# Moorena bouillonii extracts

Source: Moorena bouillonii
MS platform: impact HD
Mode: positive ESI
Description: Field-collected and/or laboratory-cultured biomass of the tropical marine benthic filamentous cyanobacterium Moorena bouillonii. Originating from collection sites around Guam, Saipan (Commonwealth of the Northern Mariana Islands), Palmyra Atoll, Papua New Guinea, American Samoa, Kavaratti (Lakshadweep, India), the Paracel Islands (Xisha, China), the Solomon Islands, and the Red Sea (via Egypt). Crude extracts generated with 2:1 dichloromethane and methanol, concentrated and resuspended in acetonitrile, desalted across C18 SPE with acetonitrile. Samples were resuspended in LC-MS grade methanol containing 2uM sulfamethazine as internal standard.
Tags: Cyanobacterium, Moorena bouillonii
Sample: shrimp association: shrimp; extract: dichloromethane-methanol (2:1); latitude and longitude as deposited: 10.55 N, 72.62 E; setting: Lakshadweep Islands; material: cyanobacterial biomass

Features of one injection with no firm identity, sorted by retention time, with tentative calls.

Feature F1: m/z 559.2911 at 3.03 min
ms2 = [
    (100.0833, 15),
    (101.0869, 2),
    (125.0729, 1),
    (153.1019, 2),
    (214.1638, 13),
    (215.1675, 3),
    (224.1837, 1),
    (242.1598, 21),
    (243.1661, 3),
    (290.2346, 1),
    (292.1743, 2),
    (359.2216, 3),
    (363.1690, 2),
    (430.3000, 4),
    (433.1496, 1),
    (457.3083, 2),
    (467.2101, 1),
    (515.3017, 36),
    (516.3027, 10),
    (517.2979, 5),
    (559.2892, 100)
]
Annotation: Precursor loses CO2 to 515.3017. By mass alone: 153.1019 C8H13N2O+.

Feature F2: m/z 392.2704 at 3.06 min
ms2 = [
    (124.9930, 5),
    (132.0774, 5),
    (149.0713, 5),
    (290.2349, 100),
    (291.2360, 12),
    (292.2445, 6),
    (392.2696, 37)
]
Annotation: Formula candidates: C25H34N3O+ (54% of fragment height).

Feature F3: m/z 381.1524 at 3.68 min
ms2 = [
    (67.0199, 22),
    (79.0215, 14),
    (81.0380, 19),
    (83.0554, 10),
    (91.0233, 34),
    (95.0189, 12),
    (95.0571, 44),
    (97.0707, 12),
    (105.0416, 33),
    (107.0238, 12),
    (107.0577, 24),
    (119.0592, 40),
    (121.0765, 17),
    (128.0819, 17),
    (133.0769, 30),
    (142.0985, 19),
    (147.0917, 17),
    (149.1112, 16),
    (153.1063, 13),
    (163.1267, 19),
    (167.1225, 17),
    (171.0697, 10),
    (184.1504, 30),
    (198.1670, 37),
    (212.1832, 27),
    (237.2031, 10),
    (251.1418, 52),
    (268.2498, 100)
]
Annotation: By mass alone: 147.0917 C9H11N2+, 128.0819 C5H10N3O+, 121.0765 C7H9N2+.

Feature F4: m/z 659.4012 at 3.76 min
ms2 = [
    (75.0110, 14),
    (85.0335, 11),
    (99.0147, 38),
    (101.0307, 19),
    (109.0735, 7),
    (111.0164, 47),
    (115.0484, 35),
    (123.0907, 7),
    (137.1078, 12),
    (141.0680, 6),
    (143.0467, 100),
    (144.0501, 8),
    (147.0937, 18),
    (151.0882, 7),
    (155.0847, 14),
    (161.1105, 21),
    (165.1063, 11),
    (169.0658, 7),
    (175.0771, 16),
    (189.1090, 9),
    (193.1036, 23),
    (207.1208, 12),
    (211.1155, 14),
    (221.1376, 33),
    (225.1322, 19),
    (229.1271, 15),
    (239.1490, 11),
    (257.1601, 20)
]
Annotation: By mass alone: 137.1078 C8H13N2+.

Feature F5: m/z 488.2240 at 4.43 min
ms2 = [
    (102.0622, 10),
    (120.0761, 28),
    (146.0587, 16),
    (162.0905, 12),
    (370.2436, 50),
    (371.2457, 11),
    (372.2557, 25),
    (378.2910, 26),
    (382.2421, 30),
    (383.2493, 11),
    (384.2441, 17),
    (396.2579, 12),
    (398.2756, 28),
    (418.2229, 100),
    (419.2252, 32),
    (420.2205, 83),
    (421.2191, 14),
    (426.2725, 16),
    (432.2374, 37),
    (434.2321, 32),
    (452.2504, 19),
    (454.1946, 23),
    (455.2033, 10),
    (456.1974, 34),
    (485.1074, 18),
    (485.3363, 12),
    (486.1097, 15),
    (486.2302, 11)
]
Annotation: Precursor loses CH4O to 456.1974.

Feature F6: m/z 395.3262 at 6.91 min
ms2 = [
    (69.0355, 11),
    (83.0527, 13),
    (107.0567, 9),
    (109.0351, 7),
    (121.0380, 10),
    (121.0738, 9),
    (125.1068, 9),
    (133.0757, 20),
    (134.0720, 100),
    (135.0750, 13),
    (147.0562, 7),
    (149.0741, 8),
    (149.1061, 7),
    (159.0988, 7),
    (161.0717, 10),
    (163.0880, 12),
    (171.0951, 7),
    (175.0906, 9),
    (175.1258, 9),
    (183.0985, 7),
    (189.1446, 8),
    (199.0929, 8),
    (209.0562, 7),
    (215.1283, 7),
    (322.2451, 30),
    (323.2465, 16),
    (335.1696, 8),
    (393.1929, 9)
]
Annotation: By mass alone: 133.0757 C8H9N2+, 125.1068 C7H13N2+.

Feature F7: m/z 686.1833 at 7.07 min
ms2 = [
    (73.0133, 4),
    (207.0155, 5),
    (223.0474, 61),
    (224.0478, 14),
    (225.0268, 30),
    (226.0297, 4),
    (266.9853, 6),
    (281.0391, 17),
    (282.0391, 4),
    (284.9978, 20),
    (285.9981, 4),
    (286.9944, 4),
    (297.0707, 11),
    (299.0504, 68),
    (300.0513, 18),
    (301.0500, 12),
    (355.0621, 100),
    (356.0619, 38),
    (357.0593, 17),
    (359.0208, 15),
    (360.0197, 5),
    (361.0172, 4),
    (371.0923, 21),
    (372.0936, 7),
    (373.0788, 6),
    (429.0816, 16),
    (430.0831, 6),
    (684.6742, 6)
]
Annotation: Formula candidates: C29H37NO16P+ (97% of fragment height).

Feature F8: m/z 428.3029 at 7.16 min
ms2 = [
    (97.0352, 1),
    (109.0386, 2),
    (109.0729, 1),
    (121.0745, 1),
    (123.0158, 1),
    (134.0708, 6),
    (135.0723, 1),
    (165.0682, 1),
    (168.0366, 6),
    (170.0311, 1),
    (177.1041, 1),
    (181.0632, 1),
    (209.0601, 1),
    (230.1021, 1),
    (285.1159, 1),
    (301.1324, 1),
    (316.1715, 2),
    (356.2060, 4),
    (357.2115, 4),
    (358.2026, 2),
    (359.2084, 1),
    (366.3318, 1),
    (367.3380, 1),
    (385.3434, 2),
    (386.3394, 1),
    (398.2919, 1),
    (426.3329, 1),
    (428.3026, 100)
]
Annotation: Precursor loses CH2O to 398.2919. By mass alone: 134.0708 C7H8N3+.

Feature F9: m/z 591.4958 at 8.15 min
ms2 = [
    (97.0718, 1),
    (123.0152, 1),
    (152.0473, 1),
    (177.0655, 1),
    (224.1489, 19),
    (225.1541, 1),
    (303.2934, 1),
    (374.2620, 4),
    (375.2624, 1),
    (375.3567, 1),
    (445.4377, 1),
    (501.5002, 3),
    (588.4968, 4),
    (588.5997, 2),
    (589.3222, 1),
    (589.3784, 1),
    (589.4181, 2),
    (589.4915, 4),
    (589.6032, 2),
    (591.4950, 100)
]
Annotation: Formula candidates: C32H67N2O7+ (41% of fragment height).
